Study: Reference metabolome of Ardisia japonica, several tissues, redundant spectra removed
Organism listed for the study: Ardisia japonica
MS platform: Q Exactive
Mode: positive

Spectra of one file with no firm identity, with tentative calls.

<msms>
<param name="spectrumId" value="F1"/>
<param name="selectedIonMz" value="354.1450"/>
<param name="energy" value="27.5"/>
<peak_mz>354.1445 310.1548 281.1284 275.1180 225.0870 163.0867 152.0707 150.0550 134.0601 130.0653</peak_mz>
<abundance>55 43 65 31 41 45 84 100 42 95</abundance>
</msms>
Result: Likely formula C19H19N3O4 ([M+H]+, ion C19H20N3O4+).
Assigned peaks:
  m/z 130.0653 C9H8N+
  m/z 134.0601 C8H8NO+
  m/z 150.0550 C8H8NO2+
  m/z 152.0707 C8H10NO2+
  m/z 163.0867 C9H11N2O+
  m/z 225.0870 C10H13N2O4+
  m/z 275.1180 C18H15N2O+ loss of CH5NO3
  m/z 281.1284 C17H17N2O2+ loss of C2H3NO2
  m/z 310.1548 C18H20N3O2+ loss of CO2
  m/z 354.1445 C19H20N3O4+ precursor
Chance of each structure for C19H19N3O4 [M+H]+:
  Cc1ncc(CO)c(C2NC(C(=O)O)Cc3c2[nH]c2ccccc32)c1O: 46%
  Cc1ncc(CO)c(C=NC(Cc2c[nH]c3ccccc23)C(=O)O)c1O: 9%
  O=C(O)C1=CC(=CC=NC(Cc2c[nH]c3ccccc23)C(=O)O)CCN1: 3%
  none of these: 42%

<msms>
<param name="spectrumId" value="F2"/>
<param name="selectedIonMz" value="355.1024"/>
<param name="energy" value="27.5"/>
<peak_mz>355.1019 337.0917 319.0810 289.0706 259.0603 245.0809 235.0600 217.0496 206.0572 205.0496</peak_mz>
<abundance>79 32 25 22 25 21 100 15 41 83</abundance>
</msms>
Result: Tentatively Biflorin, Cc1cc(=O)c2c(O)c(C3OC(CO)C(O)C(O)C3O)c(O)cc2o1 or a related isomer (C16H18O9, [M+H]+).
Assigned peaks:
  m/z 205.0496 C11H9O4+
  m/z 206.0572 C11H10O4+•
  m/z 217.0496 C12H9O4+
  m/z 235.0600 C12H11O5+
  m/z 245.0809 C14H13O4+
  m/z 259.0603 C14H11O5+ loss of C2H8O4
  m/z 289.0706 C15H13O6+ loss of CH6O3
  m/z 319.0810 C16H15O7+ loss of 2 H2O
  m/z 337.0917 C16H17O8+ loss of H2O
  m/z 355.1019 C16H19O9+ precursor
Chance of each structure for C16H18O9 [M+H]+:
  Biflorin, Cc1cc(=O)c2c(O)c(C3OC(CO)C(O)C(O)C3O)c(O)cc2o1: 37%
  Isobiflorin, Cc1cc(=O)c2c(O)cc(O)c(C3OC(CO)C(O)C(O)C3O)c2o1: 21%
  none of these: 42%

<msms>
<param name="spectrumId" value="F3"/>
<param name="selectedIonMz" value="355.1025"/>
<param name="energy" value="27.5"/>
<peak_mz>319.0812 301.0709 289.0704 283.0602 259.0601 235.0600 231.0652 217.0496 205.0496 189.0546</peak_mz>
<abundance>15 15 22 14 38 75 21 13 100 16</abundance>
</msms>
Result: [M+H]+ of C16H18O9; best candidate, uncertain: Biflorin, Cc1cc(=O)c2c(O)c(C3OC(CO)C(O)C(O)C3O)c(O)cc2o1. Likely class: Organooxygen compounds.
Assigned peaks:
  m/z 189.0546 C11H9O3+
  m/z 205.0496 C11H9O4+
  m/z 217.0496 C12H9O4+
  m/z 231.0652 C13H11O4+
  m/z 235.0600 C12H11O5+
  m/z 259.0601 C14H11O5+ loss of C2H8O4
  m/z 283.0602 C16H11O5+ loss of H8O4
  m/z 289.0704 C15H13O6+ loss of CH6O3
  m/z 301.0709 C16H13O6+ loss of 3 H2O
  m/z 319.0812 C16H15O7+ loss of 2 H2O
Chance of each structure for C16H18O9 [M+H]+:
  Biflorin, Cc1cc(=O)c2c(O)c(C3OC(CO)C(O)C(O)C3O)c(O)cc2o1: 60%
  Isobiflorin, Cc1cc(=O)c2c(O)cc(O)c(C3OC(CO)C(O)C(O)C3O)c2o1: 5%
  none of these: 35%

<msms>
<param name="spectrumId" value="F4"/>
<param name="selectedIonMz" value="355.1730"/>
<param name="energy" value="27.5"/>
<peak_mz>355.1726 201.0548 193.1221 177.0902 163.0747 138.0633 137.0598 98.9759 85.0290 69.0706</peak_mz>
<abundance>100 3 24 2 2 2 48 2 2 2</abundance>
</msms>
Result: Ranked ion formulas (unconfirmed): C16H28NaO7+ (score 0.16, explains 52%).

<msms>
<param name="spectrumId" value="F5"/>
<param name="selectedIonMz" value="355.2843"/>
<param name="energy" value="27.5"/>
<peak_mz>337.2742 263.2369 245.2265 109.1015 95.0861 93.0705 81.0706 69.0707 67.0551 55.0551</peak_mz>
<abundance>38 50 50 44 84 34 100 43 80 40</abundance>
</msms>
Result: Likely formula C21H38O4 ([M+H]+, ion C21H39O4+).
Assigned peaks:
  m/z 55.0551 C4H7+
  m/z 67.0551 C5H7+
  m/z 69.0707 C5H9+
  m/z 81.0706 C6H9+
  m/z 93.0705 C7H9+
  m/z 95.0861 C7H11+
  m/z 109.1015 C8H13+
  m/z 245.2265 C18H29+
  m/z 263.2369 C18H31O+ loss of C3H8O3
  m/z 337.2742 C21H37O3+ loss of H2O

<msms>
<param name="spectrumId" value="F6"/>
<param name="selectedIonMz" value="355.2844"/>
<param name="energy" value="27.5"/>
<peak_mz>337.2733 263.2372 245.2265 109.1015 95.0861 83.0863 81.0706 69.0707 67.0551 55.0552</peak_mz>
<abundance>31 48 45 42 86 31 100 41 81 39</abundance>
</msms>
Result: Likely formula C21H38O4 ([M+H]+, ion C21H39O4+).
Assigned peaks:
  m/z 55.0552 C4H7+
  m/z 67.0551 C5H7+
  m/z 69.0707 C5H9+
  m/z 81.0706 C6H9+
  m/z 83.0863 C6H11+
  m/z 95.0861 C7H11+
  m/z 109.1015 C8H13+
  m/z 245.2265 C18H29+
  m/z 263.2372 C18H31O+ loss of C3H8O3
  m/z 337.2733 C21H37O3+ loss of H2O

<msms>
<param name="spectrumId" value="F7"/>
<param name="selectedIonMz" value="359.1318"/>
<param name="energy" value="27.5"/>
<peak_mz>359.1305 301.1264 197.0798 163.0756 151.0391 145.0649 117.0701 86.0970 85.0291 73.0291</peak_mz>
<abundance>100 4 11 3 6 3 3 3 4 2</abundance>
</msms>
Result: Losses from the precursor: C6H10O5 to 197.0798. By mass alone: 117.0701 C9H9+, 86.0970 C5H12N+.

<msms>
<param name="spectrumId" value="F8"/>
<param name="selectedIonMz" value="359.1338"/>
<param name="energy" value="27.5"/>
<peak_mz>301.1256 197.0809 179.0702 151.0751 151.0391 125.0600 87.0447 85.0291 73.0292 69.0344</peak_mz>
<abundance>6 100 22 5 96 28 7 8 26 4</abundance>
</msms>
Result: Tentatively COc1cc(C(=O)CCOC2OC(CO)C(O)C(O)C2O)ccc1O or a related isomer (C16H22O9, [M+H]+).
Assigned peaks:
  m/z 73.0292 C3H5O2+
  m/z 85.0291 C4H5O2+
  m/z 87.0447 C4H7O2+
  m/z 125.0600 C7H9O2+
  m/z 151.0391 C8H7O3+
  m/z 151.0751 C9H11O2+
  m/z 179.0702 C10H11O3+
  m/z 197.0809 C10H13O4+
Chance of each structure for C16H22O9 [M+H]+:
  COc1cc(C(=O)CCOC2OC(CO)C(O)C(O)C2O)ccc1O: 19%
  none of these: 81%

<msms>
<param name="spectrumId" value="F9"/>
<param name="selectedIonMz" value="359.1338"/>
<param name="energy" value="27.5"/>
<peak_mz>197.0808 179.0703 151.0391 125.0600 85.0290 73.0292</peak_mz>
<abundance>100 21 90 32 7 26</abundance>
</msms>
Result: Tentatively COc1cc(C(=O)CCOC2OC(CO)C(O)C(O)C2O)ccc1O or a related isomer (C16H22O9, [M+H]+).
Assigned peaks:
  m/z 73.0292 C3H5O2+
  m/z 85.0290 C4H5O2+
  m/z 125.0600 C7H9O2+
  m/z 151.0391 C8H7O3+
  m/z 179.0703 C10H11O3+
  m/z 197.0808 C10H13O4+
Chance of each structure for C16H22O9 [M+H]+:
  COc1cc(C(=O)CCOC2OC(CO)C(O)C(O)C2O)ccc1O: 19%
  none of these: 81%

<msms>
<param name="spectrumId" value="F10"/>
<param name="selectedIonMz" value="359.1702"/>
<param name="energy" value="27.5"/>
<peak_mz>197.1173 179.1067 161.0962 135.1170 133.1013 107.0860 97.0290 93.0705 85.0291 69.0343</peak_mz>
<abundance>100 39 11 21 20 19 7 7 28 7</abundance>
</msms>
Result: Tentatively CC1(C)CC(OC2OC(CO)C(O)C(O)C2O)CC2(C)OC(=O)C=C12 or a related isomer (C17H26O8, [M+H]+). Likely class: Organooxygen compounds.
Assigned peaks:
  m/z 69.0343 C4H5O+
  m/z 85.0291 C4H5O2+
  m/z 93.0705 C7H9+
  m/z 97.0290 C5H5O2+
  m/z 107.0860 C8H11+
  m/z 133.1013 C10H13+
  m/z 135.1170 C10H15+
  m/z 161.0962 C11H13O+
  m/z 179.1067 C11H15O2+
  m/z 197.1173 C11H17O3+
Chance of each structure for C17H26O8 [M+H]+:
  CC1(C)CC(OC2OC(CO)C(O)C(O)C2O)CC2(C)OC(=O)C=C12: 61%
  none of these: 39%

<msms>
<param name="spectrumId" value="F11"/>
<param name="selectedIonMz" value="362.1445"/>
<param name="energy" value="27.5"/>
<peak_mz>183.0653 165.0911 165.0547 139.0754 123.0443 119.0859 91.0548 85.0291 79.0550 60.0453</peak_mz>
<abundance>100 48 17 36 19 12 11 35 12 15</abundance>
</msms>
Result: Tentatively COc1cc(C(=O)O)cc(C)c1OC1OC(CO)C(O)C(O)C1O or a related isomer (C15H20O9, [M+NH4]+).
Assigned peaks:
  m/z 79.0550 C6H7+
  m/z 85.0291 C4H5O2+
  m/z 91.0548 C7H7+
  m/z 119.0859 C9H11+
  m/z 123.0443 C7H7O2+
  m/z 139.0754 C8H11O2+
  m/z 165.0547 C9H9O3+
  m/z 165.0911 C10H13O2+
  m/z 183.0653 C9H11O4+

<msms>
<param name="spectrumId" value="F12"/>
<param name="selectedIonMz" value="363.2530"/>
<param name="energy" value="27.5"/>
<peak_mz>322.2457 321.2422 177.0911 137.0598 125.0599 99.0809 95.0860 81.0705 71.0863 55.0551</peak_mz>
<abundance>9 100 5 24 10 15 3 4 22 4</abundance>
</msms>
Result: Ranked ion formulas (unconfirmed): C22H35O4+ (score 0.86, explains 68%). Assuming C22H35O4+: fragment formulas: 321.2422 C20H33O3+, 177.0911 C11H13O2+, 137.0598 C8H9O2+, 125.0599 C7H9O2+, 99.0809 C6H11O+, 71.0863 C5H11+. Losses from the precursor: C2H2O to 321.2422.

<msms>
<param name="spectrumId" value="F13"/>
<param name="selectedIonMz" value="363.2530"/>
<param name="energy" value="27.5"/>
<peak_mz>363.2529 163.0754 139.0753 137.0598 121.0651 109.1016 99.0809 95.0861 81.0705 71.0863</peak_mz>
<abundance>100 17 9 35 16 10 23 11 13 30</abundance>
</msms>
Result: Likely formula C22H34O4 ([M+H]+, ion C22H35O4+).
Assigned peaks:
  m/z 71.0863 C5H11+
  m/z 81.0705 C6H9+
  m/z 95.0861 C7H11+
  m/z 99.0809 C6H11O+
  m/z 109.1016 C8H13+
  m/z 121.0651 C8H9O+
  m/z 137.0598 C8H9O2+
  m/z 139.0753 C8H11O2+
  m/z 163.0754 C10H11O2+
  m/z 363.2529 C22H35O4+ precursor

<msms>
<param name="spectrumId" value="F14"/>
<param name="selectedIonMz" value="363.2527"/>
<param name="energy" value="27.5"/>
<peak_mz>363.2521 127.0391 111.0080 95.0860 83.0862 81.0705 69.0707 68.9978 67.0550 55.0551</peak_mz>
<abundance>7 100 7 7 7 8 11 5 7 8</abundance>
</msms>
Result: Likely formula C22H34O4 ([M+H]+, ion C22H35O4+).
Assigned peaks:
  m/z 55.0551 C4H7+
  m/z 67.0550 C5H7+
  m/z 68.9978 C3HO2+
  m/z 69.0707 C5H9+
  m/z 81.0705 C6H9+
  m/z 83.0862 C6H11+
  m/z 95.0860 C7H11+
  m/z 111.0080 C5H3O3+
  m/z 127.0391 C6H7O3+
  m/z 363.2521 C22H35O4+ precursor
Chance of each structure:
  CCCCCCC=CCCCCCCCC(=O)Cc1cc(O)cc(=O)o1 as [M+H]+ (in silico): 18%
  4-hydroxy-6-(17-hydroxy-2-oxoheptadecyl)pyran-2-one, O=C(CCCCCCCCCCCCCCCO)Cc1cc(O)cc(=O)o1 as [M+H-H2O]+: 6%
  none of these: 76%

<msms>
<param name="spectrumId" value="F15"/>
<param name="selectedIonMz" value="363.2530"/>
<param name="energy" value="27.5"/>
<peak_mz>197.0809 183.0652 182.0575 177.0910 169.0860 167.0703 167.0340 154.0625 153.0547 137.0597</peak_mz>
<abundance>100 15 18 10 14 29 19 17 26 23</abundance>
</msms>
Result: Likely formula C22H34O4 ([M+H]+, ion C22H35O4+).
Assigned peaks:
  m/z 137.0597 C8H9O2+
  m/z 153.0547 C8H9O3+
  m/z 154.0625 C8H10O3+•
  m/z 167.0340 C8H7O4+
  m/z 167.0703 C9H11O3+
  m/z 169.0860 C9H13O3+
  m/z 177.0910 C11H13O2+
  m/z 182.0575 C9H10O4+•
  m/z 183.0652 C9H11O4+
  m/z 197.0809 C10H13O4+
Chance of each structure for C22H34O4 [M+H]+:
  CCCCC=CCCCCCCCC1=C(C)C(=O)C(OC)=C(OC)C1=O (in silico): 15%
  none of these: 85%

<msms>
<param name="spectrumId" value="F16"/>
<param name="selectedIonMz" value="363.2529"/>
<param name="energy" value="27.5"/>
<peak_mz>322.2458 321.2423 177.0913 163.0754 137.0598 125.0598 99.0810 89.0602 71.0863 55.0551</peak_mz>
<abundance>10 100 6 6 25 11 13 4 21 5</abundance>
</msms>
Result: Ion formula probably C22H35O4+. This spectrum alone may not be enough to confirm it.
Assigned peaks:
  m/z 55.0551 C4H7+
  m/z 71.0863 C5H11+
  m/z 99.0810 C6H11O+
  m/z 125.0598 C7H9O2+
  m/z 137.0598 C8H9O2+
  m/z 163.0754 C10H11O2+
  m/z 177.0913 C11H13O2+
  m/z 321.2423 C20H33O3+ loss of C2H2O

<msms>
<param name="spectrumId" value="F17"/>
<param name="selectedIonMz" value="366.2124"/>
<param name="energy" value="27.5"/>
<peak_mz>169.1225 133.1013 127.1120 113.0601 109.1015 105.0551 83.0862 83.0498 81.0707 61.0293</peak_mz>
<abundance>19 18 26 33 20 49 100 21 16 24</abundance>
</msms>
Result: Ion formula probably C16H32NO8+.
Assigned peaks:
  m/z 61.0293 C2H5O2+
  m/z 81.0707 C6H9+
  m/z 83.0498 C5H7O+
  m/z 83.0862 C6H11+
  m/z 105.0551 C4H9O3+
  m/z 109.1015 C8H13+
  m/z 113.0601 C6H9O2+
  m/z 127.1120 C8H15O+
  m/z 133.1013 C10H13+
  m/z 169.1225 C10H17O2+

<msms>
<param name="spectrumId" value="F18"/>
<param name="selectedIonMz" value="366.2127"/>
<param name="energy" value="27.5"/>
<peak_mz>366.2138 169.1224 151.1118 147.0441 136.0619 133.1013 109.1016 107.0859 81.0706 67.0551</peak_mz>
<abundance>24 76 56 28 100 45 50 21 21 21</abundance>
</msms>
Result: Likely formula C16H28O8 ([M+NH4]+, ion C16H32NO8+).
Assigned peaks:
  m/z 67.0551 C5H7+
  m/z 81.0706 C6H9+
  m/z 107.0859 C8H11+
  m/z 109.1016 C8H13+
  m/z 133.1013 C10H13+
  m/z 147.0441 C9H7O2+
  m/z 151.1118 C10H15O+
  m/z 169.1224 C10H17O2+
  m/z 366.2138 C16H32NO8+ precursor

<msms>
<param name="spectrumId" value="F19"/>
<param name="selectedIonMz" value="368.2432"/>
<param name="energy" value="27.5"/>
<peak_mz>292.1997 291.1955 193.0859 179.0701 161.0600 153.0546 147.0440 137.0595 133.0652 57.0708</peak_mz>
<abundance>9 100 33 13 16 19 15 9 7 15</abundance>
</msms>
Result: Likely formula C20H30O5 ([M+NH4]+, ion C20H34NO5+).
Assigned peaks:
  m/z 57.0708 C4H9+
  m/z 133.0652 C9H9O+
  m/z 137.0595 C8H9O2+
  m/z 147.0440 C9H7O2+
  m/z 153.0546 C8H9O3+
  m/z 161.0600 C10H9O2+
  m/z 179.0701 C10H11O3+
  m/z 193.0859 C11H13O3+
  m/z 291.1955 C18H27O3+ loss of C2H7NO2
Chance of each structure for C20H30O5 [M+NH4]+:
  CCCCCCCCCCCC1=C(OC(C)=O)C(=O)C=C(OC)C1=O: 19%
  none of these: 81%

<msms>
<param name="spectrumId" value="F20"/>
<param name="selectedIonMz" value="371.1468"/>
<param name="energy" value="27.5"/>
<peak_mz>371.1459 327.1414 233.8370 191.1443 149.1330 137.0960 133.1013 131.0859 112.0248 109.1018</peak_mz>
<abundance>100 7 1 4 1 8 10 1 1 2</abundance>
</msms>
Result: Ion formula probably C19H24NaO6+.
Assigned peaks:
  m/z 109.1018 C8H13+
  m/z 131.0859 C10H11+
  m/z 133.1013 C10H13+
  m/z 137.0960 C9H13O+
  m/z 149.1330 C11H17+
  m/z 371.1459 C19H24NaO6+ precursor

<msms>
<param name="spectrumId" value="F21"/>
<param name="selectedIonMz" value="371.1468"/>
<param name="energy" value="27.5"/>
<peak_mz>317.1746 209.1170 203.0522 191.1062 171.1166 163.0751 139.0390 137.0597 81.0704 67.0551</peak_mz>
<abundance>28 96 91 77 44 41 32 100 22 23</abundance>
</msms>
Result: Ion formula probably C19H24NaO6+.
Assigned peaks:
  m/z 67.0551 C5H7+
  m/z 81.0704 C6H9+
  m/z 137.0597 C8H9O2+
  m/z 139.0390 C7H7O3+
  m/z 163.0751 C10H11O2+
  m/z 171.1166 C13H15+
  m/z 191.1062 C12H15O2+
  m/z 203.0522 C6H12NaO6+
  m/z 209.1170 C12H17O3+

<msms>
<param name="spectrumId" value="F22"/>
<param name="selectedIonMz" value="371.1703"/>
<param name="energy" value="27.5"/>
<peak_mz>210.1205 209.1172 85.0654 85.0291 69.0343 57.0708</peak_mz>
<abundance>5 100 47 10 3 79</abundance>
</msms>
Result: Ion formula probably C18H27O8+.
Assigned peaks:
  m/z 57.0708 C4H9+
  m/z 85.0291 C4H5O2+
  m/z 85.0654 C5H9O+
  m/z 209.1172 C12H17O3+

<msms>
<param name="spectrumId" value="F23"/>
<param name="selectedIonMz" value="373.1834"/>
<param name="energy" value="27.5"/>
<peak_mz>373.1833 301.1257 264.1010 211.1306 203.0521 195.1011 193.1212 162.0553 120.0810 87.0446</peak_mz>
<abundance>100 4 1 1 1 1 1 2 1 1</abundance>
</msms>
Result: Losses from the precursor: C6H10O5 to 211.1306, C6H12O6 to 193.1212. By mass alone: 120.0810 C8H10N+, 87.0446 C4H7O2+.

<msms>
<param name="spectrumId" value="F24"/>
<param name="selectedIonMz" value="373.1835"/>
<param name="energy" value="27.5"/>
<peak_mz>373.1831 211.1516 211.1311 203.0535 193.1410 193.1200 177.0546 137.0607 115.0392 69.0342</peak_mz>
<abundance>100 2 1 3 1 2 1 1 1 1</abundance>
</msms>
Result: Ion formula probably C16H30NaO8+.
Assigned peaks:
  m/z 69.0342 C4H5O+
  m/z 115.0392 C5H7O3+
  m/z 137.0607 C8H9O2+
  m/z 177.0546 C10H9O3+
  m/z 193.1200 C10H18NaO2+
  m/z 203.0535 C6H12NaO6+
  m/z 211.1311 C10H20NaO3+
  m/z 373.1831 C16H30NaO8+ precursor
Chance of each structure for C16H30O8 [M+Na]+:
  C=CC(C)(CCC(O)C(C)(C)O)OC1OC(CO)C(O)C(O)C1O: 15%
  p-Menthane-1,2,8-triol 8-glucoside, CC1(O)CCC(C(C)(C)OC2OC(CO)C(O)C(O)C2O)CC1O: 5%
  C=CC(C)(O)CCC(O)C(C)(C)OC1OC(CO)C(O)C(O)C1O: 4%
  CC(=CCO)C(O)CCC(C)(C)OC1OC(CO)C(O)C(O)C1O: 3%
  none of these: 73%

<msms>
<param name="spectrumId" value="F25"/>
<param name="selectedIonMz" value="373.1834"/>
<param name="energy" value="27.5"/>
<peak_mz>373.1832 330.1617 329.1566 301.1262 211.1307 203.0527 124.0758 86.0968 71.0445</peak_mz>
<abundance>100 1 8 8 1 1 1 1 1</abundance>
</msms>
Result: Ion formula probably C16H30NaO8+.
Assigned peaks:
  m/z 203.0527 C6H12NaO6+
  m/z 211.1307 C10H20NaO3+
  m/z 301.1262 C12H22NaO7+ loss of C4H8O
  m/z 329.1566 C14H26NaO7+ loss of C2H4O
  m/z 373.1832 C16H30NaO8+ precursor

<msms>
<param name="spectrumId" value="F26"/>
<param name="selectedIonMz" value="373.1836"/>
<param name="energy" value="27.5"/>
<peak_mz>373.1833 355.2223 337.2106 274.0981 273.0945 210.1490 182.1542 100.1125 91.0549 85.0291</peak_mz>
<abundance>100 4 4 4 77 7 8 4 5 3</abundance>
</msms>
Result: Ion formula probably C16H30NaO8+.
Assigned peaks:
  m/z 91.0549 C7H7+
  m/z 273.0945 C10H18NaO7+
  m/z 373.1833 C16H30NaO8+ precursor

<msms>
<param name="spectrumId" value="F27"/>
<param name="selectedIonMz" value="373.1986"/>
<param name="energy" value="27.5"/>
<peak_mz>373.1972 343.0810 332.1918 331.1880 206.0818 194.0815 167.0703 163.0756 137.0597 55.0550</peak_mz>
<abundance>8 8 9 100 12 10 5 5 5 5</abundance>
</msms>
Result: Ranked ion formulas (unconfirmed): C15H34O8P+ (score 0.15, explains 53%). Losses from the precursor: C2H2O to 331.1880.

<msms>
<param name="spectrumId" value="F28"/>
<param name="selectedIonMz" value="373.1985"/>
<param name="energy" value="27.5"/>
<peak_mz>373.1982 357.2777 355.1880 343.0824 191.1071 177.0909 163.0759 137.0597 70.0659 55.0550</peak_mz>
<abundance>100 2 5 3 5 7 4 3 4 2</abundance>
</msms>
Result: Losses from the precursor: H2O to 355.1880.

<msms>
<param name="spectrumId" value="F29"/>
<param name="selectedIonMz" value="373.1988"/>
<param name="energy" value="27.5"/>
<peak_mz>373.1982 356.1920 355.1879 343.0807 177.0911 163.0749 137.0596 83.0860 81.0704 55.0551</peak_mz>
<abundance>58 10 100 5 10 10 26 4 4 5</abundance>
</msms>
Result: Likely formula C20H30O5 ([M+Na]+, ion C20H30NaO5+).
Assigned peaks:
  m/z 55.0551 C4H7+
  m/z 81.0704 C6H9+
  m/z 137.0596 C8H9O2+
  m/z 163.0749 C10H11O2+
  m/z 177.0911 C11H13O2+
  m/z 355.1879 C20H28NaO4+ loss of H2O
  m/z 373.1982 C20H30NaO5+ precursor

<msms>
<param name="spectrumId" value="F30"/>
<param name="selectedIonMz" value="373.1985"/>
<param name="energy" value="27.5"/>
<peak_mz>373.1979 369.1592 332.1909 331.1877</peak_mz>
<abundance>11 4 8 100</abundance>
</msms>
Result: Ranked ion formulas (unconfirmed): C15H34O8P+ (score 0.30, explains 54%). Losses from the precursor: C2H2O to 331.1877.

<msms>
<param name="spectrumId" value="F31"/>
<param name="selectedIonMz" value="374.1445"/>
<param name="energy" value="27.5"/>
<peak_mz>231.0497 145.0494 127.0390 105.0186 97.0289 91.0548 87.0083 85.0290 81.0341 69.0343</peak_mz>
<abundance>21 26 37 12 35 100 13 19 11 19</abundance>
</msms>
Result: Tentatively O=C(O)CC(=O)OCC1OC(OCc2ccccc2)C(O)C(O)C1O or a related isomer (C16H20O9, [M+NH4]+). Likely class: Organooxygen compounds.
Assigned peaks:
  m/z 69.0343 C4H5O+
  m/z 81.0341 C5H5O+
  m/z 85.0290 C4H5O2+
  m/z 87.0083 C3H3O3+
  m/z 91.0548 C7H7+
  m/z 97.0289 C5H5O2+
  m/z 105.0186 C3H5O4+
  m/z 127.0390 C6H7O3+
  m/z 145.0494 C6H9O4+
  m/z 231.0497 C9H11O7+
Chance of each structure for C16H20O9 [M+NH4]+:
  O=C(O)CC(=O)OCC1OC(OCc2ccccc2)C(O)C(O)C1O: 54%
  none of these: 46%

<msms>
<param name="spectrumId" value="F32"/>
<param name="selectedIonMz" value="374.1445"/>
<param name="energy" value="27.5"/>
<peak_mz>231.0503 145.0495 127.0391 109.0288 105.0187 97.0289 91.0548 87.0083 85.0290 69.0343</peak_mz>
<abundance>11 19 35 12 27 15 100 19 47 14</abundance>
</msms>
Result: Tentatively O=C(O)CC(=O)OCC1OC(OCc2ccccc2)C(O)C(O)C1O or a related isomer (C16H20O9, [M+NH4]+). Likely class: Organooxygen compounds.
Assigned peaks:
  m/z 69.0343 C4H5O+
  m/z 85.0290 C4H5O2+
  m/z 87.0083 C3H3O3+
  m/z 91.0548 C7H7+
  m/z 97.0289 C5H5O2+
  m/z 105.0187 C3H5O4+
  m/z 109.0288 C6H5O2+
  m/z 127.0391 C6H7O3+
  m/z 145.0495 C6H9O4+
  m/z 231.0503 C9H11O7+
Chance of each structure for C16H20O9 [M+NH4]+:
  O=C(O)CC(=O)OCC1OC(OCc2ccccc2)C(O)C(O)C1O: 56%
  none of these: 44%

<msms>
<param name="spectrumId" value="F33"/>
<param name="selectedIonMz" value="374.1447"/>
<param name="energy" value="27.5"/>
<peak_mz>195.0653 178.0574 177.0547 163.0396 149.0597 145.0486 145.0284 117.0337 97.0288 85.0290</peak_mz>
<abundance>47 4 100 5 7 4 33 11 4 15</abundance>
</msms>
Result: Tentatively COc1cc(C=CC(=O)O)ccc1OC1OC(CO)C(O)C(O)C1O or a related isomer (C16H20O9, [M+NH4]+). Likely class: Organooxygen compounds.
Assigned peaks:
  m/z 85.0290 C4H5O2+
  m/z 117.0337 C8H5O+
  m/z 145.0284 C9H5O2+
  m/z 149.0597 C9H9O2+
  m/z 163.0396 C9H7O3+
  m/z 177.0547 C10H9O3+
  m/z 195.0653 C10H11O4+
Chance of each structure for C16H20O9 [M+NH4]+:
  COc1cc(C=CC(=O)O)ccc1OC1OC(CO)C(O)C(O)C1O: 61%
  Feruloyl Hexoside, COc1cc(C=CC(=O)OC2OC(CO)C(O)C(O)C2O)ccc1O: 12%
  none of these: 27%

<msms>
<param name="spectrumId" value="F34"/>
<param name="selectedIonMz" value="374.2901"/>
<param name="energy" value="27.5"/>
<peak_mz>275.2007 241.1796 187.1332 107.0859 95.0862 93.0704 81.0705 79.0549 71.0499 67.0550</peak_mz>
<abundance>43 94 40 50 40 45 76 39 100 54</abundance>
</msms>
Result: Likely formula C20H36O5 ([M+NH4]+, ion C20H40NO5+).
Assigned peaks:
  m/z 67.0550 C5H7+
  m/z 71.0499 C4H7O+
  m/z 79.0549 C6H7+
  m/z 81.0705 C6H9+
  m/z 93.0704 C7H9+
  m/z 95.0862 C7H11+
  m/z 107.0859 C8H11+
  m/z 187.1332 C10H19O3+
  m/z 241.1796 C14H25O3+
  m/z 275.2007 C18H27O2+ loss of C2H13NO3
